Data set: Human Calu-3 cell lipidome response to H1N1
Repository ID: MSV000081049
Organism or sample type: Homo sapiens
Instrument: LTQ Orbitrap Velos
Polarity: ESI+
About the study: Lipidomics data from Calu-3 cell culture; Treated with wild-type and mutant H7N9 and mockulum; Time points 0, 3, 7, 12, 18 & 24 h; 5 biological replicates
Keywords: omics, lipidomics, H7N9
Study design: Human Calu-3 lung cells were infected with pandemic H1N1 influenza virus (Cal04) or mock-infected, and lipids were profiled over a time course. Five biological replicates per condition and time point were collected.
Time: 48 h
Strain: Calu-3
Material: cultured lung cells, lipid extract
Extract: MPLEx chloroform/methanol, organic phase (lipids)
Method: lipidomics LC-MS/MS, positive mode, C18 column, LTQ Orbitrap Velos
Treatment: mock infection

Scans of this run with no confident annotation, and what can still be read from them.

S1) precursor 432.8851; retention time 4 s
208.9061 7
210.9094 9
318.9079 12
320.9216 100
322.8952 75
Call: Likely inorganic or metal-containing ion. Estimated probability 0.80.

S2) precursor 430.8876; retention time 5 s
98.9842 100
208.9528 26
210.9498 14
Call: Likely inorganic or metal-containing ion. Estimated probability 0.80.

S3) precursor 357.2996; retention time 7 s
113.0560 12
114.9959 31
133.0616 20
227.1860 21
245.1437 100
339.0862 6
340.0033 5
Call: The ion is C21H41O4+. This scan alone may not settle the call. Some main peaks are unassigned, so the spectrum may be mixed.

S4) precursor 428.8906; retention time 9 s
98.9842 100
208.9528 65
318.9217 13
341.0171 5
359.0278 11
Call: Likely Tris(1,3-dichloro-2-propyl) phosphate, O=P(OC(CCl)CCl)(OC(CCl)CCl)OC(CCl)CCl or a close isomer (C9H15Cl6O4P, [M+H]+). Class: Organic phosphoric acids and derivatives. Estimated probability 0.77.
Ranked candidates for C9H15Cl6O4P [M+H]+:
- Tris(1,3-dichloro-2-propyl) phosphate, O=P(OC(CCl)CCl)(OC(CCl)CCl)OC(CCl)CCl: 40%
- other: 60%
Annotated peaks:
- 208.9528 C3H8Cl2O4P+

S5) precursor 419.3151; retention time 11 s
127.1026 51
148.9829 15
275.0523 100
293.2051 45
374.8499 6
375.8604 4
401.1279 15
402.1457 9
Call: Ion formula probably C26H43O4+. This scan alone may not settle the call. Some main peaks are unassigned, so the spectrum may be mixed.

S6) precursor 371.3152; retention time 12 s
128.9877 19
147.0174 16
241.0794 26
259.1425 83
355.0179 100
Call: The ion is C22H43O4+. This scan alone may not settle the call. Some main peaks are unassigned, so the spectrum may be mixed.

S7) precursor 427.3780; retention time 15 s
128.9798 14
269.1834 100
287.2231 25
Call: The ion is C26H51O4+. This scan alone may not settle the call. Some main peaks are unassigned, so the spectrum may be mixed.

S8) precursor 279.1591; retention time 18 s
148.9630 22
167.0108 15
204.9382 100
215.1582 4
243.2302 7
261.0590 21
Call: The ion is C16H23O4+. This scan alone may not settle the call. Some main peaks are unassigned, so the spectrum may be mixed.

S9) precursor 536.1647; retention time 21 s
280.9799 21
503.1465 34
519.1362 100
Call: Likely siloxane background ion. This scan alone may not settle the call. Estimated probability 0.93.

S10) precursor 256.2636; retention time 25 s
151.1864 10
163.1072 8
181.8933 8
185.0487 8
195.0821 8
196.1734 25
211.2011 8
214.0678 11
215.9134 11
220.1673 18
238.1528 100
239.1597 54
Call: Ion formula probably C16H34NO+. Some main peaks are unassigned, so the spectrum may be mixed.

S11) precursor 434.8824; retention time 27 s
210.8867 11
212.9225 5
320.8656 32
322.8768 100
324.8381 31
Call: Likely inorganic or metal-containing ion. This scan alone may not settle the call. Estimated probability 0.78.

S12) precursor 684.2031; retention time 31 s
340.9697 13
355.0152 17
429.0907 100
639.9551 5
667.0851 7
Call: Likely siloxane background ion. This scan alone may not settle the call. Estimated probability 0.93.

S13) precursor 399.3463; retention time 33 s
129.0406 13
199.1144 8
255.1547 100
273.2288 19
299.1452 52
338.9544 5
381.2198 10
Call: The ion is C24H47O4+. This scan alone may not settle the call. Some main peaks are unassigned, so the spectrum may be mixed.

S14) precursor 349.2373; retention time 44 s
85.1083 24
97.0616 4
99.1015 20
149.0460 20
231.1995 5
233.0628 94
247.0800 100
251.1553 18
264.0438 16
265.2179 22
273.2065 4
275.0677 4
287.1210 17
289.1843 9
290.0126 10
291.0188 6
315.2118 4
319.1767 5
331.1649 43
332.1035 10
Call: Ion formula probably C21H33O4+. This scan alone may not settle the call. Some main peaks are unassigned, so the spectrum may be mixed.

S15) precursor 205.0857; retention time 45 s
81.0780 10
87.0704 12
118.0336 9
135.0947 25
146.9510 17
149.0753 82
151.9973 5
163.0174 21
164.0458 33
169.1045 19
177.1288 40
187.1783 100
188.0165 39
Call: Ion formula probably C12H13O3+. This scan alone may not settle the call. Some main peaks are unassigned, so the spectrum may be mixed.

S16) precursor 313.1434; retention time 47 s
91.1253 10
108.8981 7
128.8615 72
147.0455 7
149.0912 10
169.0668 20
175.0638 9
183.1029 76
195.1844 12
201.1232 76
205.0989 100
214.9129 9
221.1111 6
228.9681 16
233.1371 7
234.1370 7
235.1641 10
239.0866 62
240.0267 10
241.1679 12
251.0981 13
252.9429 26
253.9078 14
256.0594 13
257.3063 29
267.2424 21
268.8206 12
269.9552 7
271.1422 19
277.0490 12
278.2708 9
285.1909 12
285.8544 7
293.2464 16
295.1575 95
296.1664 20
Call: Ion formula probably C19H21O4+. This scan alone may not settle the call. Some main peaks are unassigned, so the spectrum may be mixed.
